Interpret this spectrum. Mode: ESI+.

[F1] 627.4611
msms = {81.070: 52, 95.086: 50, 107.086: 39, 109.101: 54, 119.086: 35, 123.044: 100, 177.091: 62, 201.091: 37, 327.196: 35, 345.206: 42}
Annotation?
Best ion formula, uncertain: C37H64NaO6+. Another ion of the same compound would help confirm this. Estimated probability 0.51. Elutes at 9.8 min.
Peaks:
- 81.070 C6H9+
- 95.086 C7H11+
- 107.086 C8H11+
- 109.101 C8H13+
- 119.086 C9H11+
- 123.044 C7H7O2+
- 177.091 C11H13O2+
- 201.091 C13H13O2+
- 327.196 C21H27O3+
- 345.206 C21H29O4+

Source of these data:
Organism or sample type: Alternaria
Acquired on: Q Exactive
Preparation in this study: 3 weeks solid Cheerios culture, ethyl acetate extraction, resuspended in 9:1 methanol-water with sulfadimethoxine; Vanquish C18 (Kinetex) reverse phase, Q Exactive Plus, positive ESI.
Material: fungal culture extract
Time: 3 weeks
Method: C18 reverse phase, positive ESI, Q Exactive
Extract: ethyl acetate
Study: Chemical and Genetic Fungal Diversity
Accession: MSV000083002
